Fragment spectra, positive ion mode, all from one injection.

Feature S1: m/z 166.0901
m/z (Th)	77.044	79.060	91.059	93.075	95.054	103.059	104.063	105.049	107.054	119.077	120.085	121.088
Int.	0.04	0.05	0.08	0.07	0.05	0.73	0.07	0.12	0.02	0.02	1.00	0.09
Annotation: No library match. Ranked ion formulas (unconfirmed): C6H16NO2S+ (50% of fragment height). The first would be C6H15NO2S as [M+H]+. Assuming C6H16NO2S+: fragments: 120.085 C5H14NS+, 103.059 C5H11S+. Losses from the precursor: CH2O2 to 120.085. Retention 1.0 min.

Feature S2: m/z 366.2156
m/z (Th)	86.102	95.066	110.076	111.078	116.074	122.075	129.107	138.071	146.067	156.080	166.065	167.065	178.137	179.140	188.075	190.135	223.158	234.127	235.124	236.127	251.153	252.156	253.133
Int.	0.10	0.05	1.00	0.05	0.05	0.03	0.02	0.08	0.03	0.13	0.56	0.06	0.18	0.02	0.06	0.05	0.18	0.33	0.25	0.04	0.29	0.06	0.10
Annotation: Ion C17H28N5O4+, likely [M+H]+ of C17H27N5O4; structure open. Retention 1.0 min.

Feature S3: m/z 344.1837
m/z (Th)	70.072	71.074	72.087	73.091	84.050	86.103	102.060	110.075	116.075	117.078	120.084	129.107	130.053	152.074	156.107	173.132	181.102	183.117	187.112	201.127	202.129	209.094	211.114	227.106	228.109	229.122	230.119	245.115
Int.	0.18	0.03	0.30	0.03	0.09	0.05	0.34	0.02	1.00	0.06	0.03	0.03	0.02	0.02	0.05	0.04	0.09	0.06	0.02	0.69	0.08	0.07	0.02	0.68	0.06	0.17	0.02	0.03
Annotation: Tentative composition C15H26N3O6+. Much of the strong signal is not assigned to this ion. Retention 1.0 min.

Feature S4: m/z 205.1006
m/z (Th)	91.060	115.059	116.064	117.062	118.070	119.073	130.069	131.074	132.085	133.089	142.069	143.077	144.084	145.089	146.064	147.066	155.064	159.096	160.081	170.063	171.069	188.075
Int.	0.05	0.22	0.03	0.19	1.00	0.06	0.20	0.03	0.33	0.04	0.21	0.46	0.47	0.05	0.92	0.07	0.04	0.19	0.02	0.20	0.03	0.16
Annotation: Ion C11H13N2O2+, likely [M+H]+ of C11H12N2O2; structure open. Much of the strong signal is not assigned to this ion. Retention 1.0 min.

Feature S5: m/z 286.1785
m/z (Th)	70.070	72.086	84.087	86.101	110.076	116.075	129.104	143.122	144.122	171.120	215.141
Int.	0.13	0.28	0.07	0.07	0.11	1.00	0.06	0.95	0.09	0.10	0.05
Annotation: Ion C13H24N3O4+, likely [M+H]+ of C13H23N3O4; structure open. Much of the strong signal is not assigned to this ion. Retention 1.1 min.

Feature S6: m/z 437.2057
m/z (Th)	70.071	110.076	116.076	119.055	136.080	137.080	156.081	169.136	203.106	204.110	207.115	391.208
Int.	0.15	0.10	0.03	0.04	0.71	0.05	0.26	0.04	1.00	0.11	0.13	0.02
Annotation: Ion C20H29N4O7+, likely [M+H]+ of C20H28N4O7; structure open. Likely class: Polypeptides. A better scan would help confirm this. Confidence 0.87. Retention 1.1 min.
Peak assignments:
- 156.081: C11H10N+
- 203.106: C13H15O2+
Chance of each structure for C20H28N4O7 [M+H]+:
- CC(NC(=O)C(N)Cc1ccc(O)cc1)C(=O)N1CCCC1C(=O)NC(CO)C(=O)O (in silico), p=0.12
- CC(N)C(=O)NC(Cc1ccc(O)cc1)C(=O)N1CCCC1C(=O)NC(CO)C(=O)O (in silico), p=0.03
- not listed, p=0.85

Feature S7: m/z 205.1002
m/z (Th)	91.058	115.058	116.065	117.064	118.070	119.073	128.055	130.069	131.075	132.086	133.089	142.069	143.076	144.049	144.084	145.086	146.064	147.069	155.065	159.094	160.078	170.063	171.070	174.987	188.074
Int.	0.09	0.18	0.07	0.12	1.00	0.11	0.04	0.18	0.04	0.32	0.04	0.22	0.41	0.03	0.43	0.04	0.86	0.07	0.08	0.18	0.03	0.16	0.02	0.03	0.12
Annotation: Ion C11H13N2O2+, likely [M+H]+ of C11H12N2O2; structure open. Much of the strong signal is not assigned to this ion. Retention 1.5 min.

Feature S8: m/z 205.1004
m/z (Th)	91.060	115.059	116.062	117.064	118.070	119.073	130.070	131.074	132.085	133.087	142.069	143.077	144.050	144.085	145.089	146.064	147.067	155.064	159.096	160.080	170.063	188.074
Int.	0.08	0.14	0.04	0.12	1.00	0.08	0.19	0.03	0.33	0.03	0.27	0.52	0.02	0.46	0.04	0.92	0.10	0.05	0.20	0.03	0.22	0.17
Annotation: Ion C11H13N2O2+, likely [M+H]+ of C11H12N2O2; structure open. Much of the strong signal is not assigned to this ion. Retention 2.3 min.

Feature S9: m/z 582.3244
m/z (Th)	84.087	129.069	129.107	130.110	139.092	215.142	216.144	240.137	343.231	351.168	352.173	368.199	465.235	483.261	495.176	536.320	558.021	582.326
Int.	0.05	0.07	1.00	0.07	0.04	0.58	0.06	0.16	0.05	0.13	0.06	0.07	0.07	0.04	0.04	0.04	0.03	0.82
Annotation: Ion C26H44N7O8+, likely [M+H]+ of C26H43N7O8; structure open. Retention 2.4 min.

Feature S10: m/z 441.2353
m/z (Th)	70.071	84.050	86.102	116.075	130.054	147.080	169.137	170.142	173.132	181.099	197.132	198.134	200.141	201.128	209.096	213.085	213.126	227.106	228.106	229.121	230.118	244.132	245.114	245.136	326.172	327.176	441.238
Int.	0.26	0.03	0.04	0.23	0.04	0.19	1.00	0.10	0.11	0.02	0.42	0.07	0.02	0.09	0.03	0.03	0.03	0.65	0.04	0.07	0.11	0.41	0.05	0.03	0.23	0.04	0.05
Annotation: Ion C20H33N4O7+, likely [M+H]+ of C20H32N4O7; structure open. Likely class: Polypeptides. A better scan would help confirm this. Confidence 0.91. Retention 2.6 min.
Peak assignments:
- 147.080: C10H11O+
- 173.132: C13H17+
- 197.132: C15H17+
- 201.128: C14H17O+
- 230.118: C14H16NO2+
- 245.114: C10H17N2O5+
- 326.172: C15H24N3O5+
- 441.238: C20H33N4O7+ (precursor)
Chance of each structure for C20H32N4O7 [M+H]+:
- CC(C)C(NC(=O)C1CCCN1)C(=O)NC(CCC(=O)O)C(=O)N1CCCC1C(=O)O (in silico), p=0.20
- not listed, p=0.80

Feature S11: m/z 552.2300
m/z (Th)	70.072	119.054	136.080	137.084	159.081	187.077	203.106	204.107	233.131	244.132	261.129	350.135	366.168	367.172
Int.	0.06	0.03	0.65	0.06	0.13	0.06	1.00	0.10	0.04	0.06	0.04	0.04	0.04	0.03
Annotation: Tentatively CC(NC(=O)C(N)CC(=O)O)C(=O)NC(Cc1ccc(O)cc1)C(=O)N1CCCC1C(=O)NC(CO)C(=O)O or a related isomer (C24H33N5O10, [M+H]+). Likely class: Polypeptides. Confidence 0.55. Retention 2.6 min.
Peak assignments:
- 159.081: C11H11O+
- 187.077: C12H11O2+
Chance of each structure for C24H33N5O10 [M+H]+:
- CC(NC(=O)C(N)CC(=O)O)C(=O)NC(Cc1ccc(O)cc1)C(=O)N1CCCC1C(=O)NC(CO)C(=O)O, p=0.55
- not listed, p=0.45

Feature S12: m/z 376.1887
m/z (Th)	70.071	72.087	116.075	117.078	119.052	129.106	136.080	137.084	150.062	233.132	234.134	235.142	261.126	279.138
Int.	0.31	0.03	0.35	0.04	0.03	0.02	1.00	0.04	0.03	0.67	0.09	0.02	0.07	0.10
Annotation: The ion is C19H26N3O5+. A better scan would help confirm this. Much of the strong signal is not assigned to this ion. Retention 2.7 min.

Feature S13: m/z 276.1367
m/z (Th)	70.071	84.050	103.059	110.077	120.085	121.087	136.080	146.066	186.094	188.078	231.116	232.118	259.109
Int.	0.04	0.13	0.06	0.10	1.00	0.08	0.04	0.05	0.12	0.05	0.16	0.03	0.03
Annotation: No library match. Ranked ion formulas (unconfirmed): C11H22N3O3S+ (64% of fragment height). Losses from the precursor: CH3NO to 231.116. Retention 2.7 min.

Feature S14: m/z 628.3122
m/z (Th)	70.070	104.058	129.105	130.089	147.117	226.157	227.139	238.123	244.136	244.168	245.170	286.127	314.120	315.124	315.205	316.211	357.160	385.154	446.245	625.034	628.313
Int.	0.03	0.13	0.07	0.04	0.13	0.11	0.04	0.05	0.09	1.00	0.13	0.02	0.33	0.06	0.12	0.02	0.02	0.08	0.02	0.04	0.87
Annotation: Ion C27H46N7O8S+, likely [M+H]+ of C27H45N7O8S; structure open. Confidence 0.88. Retention 2.7 min.
Peak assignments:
- 147.117: C11H15+
- 385.154: C16H25N4O5S+
- 628.313: C27H46N7O8S+ (precursor)
Chance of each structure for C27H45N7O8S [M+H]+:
- CSCCC(NC(=O)C(C)NC(=O)C1CCC(=O)N1)C(=O)NC(C)C(=O)N1CCCC1C(=O)NC(CCCCN)C(=O)O (in silico), p=0.19
- not listed, p=0.81

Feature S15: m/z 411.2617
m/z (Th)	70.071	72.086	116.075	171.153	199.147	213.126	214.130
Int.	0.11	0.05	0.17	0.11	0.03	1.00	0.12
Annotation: Tentatively CC(C)C(N)C(=O)NC(C(=O)N1CCCC1C(=O)N1CCCC1C(=O)O)C(C)C or a related isomer (C20H34N4O5, [M+H]+). Likely class: Polypeptides. A better scan would help confirm this. Confidence 0.65. Retention 2.7 min.
Peak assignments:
- 213.126: C15H17O+
Chance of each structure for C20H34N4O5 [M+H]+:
- CC(C)C(N)C(=O)NC(C(=O)N1CCCC1C(=O)N1CCCC1C(=O)O)C(C)C, p=0.65
- not listed, p=0.35

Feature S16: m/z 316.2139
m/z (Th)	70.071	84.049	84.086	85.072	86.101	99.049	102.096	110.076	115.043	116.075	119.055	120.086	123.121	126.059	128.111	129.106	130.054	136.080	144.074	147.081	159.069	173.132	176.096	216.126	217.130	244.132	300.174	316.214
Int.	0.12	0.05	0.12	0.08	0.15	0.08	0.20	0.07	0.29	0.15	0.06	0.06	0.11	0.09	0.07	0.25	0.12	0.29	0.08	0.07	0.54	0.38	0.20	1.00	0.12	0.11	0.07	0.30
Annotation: Tentative composition C16H30NO5+. A better scan would help confirm this. Much of the strong signal is not assigned to this ion. Retention 2.7 min.

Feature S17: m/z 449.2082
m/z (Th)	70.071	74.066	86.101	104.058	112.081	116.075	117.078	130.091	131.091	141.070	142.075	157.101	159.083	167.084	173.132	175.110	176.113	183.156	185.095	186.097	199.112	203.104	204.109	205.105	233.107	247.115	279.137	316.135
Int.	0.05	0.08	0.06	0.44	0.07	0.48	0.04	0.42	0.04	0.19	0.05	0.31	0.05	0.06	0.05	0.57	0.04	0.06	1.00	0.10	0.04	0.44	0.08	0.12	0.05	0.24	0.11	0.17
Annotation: Tentatively CSCCC(NC(=O)C(NC(=O)C(N)C(C)O)C(C)O)C(=O)N1CCCC1C(=O)O or a related isomer (C18H32N4O7S, [M+H]+). Likely class: Carboxylic acids and derivatives. Confidence 0.70. Retention 2.7 min.
Peak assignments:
- 141.070: C11H9+
- 157.101: C12H13+
- 159.083: C8H15OS+
- 173.132: C13H17+
- 185.095: C13H13O+
- 199.112: C14H15O+
- 203.104: C8H15N2O4+
- 205.105: C13H17S+
- 247.115: C15H19OS+
- 279.137: C11H23N2O4S+
Chance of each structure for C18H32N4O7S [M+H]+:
- CSCCC(NC(=O)C(NC(=O)C(N)C(C)O)C(C)O)C(=O)N1CCCC1C(=O)O, p=0.70
- not listed, p=0.30

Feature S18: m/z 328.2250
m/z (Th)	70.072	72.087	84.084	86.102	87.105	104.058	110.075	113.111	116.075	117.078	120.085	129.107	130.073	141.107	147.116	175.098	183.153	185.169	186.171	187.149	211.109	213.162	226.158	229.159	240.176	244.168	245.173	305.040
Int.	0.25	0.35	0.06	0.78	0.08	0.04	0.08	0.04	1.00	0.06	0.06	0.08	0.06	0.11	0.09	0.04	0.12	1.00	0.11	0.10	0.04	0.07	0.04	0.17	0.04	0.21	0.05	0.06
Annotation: Tentative composition C16H30N3O4+. Much of the strong signal is not assigned to this ion. Retention 2.8 min.

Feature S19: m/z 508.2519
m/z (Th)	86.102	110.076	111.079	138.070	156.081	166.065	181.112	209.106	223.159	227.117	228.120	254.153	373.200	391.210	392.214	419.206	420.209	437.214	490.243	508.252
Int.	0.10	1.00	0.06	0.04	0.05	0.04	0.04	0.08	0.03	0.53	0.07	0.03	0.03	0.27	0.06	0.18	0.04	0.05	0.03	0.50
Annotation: Ion C22H34N7O7+, likely [M+H]+ of C22H33N7O7; structure open. Retention 2.8 min.

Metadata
Organism or sample type: Staphylococcus aureus
Instrument: maXis
Preparation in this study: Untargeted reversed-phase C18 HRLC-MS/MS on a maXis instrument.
Method: RP-C18 untargeted HRLC-MS/MS, maXis
Medium: CA-MHB
Project: UCSD U01 iARM Set01 COM01 CA-MHB Metabolomics Untargeted RP-C18
